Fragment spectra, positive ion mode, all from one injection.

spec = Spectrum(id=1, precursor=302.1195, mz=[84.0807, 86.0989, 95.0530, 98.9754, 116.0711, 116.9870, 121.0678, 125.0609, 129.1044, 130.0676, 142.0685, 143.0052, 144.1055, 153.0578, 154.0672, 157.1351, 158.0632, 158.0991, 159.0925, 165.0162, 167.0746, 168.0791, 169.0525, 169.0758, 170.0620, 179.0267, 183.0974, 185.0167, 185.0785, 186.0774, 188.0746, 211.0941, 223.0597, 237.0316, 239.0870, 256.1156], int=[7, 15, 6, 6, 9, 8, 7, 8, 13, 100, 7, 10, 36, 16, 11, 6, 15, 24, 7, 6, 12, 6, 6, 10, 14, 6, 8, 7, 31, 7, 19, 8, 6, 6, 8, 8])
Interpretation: Fragments with one fitting formula: 116.0711 C5H10NO2+, 84.0807 C5H10N+. No formula scored well. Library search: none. tR 2.5 min.

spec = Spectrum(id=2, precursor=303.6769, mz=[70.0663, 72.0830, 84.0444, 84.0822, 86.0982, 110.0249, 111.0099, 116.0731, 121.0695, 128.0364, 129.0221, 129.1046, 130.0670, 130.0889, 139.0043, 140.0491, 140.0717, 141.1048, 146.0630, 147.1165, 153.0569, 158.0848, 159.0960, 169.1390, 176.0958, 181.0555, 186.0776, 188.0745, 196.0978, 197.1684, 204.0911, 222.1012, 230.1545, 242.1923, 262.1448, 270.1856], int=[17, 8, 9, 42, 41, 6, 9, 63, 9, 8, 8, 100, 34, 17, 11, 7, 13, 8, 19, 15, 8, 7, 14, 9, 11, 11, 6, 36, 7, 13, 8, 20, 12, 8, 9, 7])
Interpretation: Fragments with one fitting formula: 86.0982 C5H12N+, 84.0822 C5H10N+, 72.0830 C4H10N+, 70.0663 C4H8N+. No formula scored well. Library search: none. tR 2.5 min.

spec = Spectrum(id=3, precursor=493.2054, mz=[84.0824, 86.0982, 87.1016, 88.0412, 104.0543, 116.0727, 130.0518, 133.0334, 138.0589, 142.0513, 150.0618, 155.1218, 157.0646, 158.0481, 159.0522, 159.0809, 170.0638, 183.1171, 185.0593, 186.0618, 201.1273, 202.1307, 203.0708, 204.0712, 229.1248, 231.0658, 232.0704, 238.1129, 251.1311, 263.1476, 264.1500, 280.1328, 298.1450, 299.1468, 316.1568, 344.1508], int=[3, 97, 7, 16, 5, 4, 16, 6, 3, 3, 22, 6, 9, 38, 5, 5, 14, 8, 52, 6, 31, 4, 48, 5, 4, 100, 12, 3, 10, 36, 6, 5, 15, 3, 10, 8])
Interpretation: Fragments with one fitting formula: 88.0412 C3H6NO2+, 86.0982 C5H12N+. No formula scored well. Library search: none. tR 2.6 min.

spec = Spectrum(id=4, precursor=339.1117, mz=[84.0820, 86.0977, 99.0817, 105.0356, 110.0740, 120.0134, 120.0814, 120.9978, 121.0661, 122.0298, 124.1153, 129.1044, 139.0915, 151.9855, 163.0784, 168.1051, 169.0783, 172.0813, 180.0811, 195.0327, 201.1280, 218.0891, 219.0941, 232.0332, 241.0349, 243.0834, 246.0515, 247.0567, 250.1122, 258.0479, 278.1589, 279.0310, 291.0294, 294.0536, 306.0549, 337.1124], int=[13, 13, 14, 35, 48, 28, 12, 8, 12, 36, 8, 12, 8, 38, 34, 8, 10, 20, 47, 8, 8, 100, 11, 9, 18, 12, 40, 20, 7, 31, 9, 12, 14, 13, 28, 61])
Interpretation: Losses from the precursor: C2H7N to 294.0536, C6H8O6 to 163.0784. Fragments with one fitting formula: 86.0977 C5H12N+, 84.0820 C5H10N+. No formula scored well. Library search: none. tR 2.6 min.

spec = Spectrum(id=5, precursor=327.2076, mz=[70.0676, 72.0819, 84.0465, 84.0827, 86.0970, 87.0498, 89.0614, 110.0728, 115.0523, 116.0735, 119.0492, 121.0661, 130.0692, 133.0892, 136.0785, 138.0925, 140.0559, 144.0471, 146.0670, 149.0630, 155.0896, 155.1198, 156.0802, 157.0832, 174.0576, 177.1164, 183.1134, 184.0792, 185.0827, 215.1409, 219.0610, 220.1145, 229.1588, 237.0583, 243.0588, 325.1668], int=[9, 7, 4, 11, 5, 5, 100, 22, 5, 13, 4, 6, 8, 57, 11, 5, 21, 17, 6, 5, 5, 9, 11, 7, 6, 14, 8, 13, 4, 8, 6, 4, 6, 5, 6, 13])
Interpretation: Fragments with one fitting formula: 89.0614 C4H9O2+, 84.0827 C5H10N+, 72.0819 C4H10N+. No formula scored well. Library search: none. tR 2.6 min.

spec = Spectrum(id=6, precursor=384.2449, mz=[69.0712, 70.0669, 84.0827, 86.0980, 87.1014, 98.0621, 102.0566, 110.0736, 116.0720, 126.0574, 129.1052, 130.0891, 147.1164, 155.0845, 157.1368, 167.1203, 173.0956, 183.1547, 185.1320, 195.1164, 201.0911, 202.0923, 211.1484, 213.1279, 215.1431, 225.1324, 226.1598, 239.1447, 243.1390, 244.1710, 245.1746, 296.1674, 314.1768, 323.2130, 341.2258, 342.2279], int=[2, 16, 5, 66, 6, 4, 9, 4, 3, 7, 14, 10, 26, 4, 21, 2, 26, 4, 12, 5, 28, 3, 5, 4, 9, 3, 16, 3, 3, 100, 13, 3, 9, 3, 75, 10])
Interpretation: Fragments with one fitting formula: 126.0574 C6H8NO2+, 102.0566 C4H8NO2+, 86.0980 C5H12N+, 70.0669 C4H8N+. No formula scored well. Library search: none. tR 2.6 min.

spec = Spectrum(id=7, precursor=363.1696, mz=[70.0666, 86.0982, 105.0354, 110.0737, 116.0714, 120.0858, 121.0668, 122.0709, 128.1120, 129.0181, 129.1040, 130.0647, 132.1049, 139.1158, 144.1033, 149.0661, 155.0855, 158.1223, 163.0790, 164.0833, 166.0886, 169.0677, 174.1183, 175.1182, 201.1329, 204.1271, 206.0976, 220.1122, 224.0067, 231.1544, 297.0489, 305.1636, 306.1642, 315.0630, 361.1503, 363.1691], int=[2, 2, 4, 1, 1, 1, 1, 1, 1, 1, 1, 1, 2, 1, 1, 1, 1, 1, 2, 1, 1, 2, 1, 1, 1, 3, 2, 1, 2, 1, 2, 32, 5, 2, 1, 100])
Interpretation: Fragments with one fitting formula: 86.0982 C5H12N+, 70.0666 C4H8N+. No formula scored well. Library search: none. tR 2.6 min.

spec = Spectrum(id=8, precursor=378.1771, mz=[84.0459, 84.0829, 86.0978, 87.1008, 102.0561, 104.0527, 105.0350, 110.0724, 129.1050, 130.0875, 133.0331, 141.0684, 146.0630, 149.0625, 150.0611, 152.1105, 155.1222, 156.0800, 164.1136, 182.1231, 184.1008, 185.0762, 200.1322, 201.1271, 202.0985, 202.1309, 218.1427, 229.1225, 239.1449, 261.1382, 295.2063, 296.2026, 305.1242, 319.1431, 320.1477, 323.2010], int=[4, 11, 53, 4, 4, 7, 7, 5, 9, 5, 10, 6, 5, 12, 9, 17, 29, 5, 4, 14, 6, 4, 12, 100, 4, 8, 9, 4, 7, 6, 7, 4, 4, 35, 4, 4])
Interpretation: Fragments with one fitting formula: 86.0978 C5H12N+, 84.0829 C5H10N+. No formula scored well. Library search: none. tR 2.7 min.

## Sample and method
Organism: Homo sapiens
MS platform: maXis
Preparation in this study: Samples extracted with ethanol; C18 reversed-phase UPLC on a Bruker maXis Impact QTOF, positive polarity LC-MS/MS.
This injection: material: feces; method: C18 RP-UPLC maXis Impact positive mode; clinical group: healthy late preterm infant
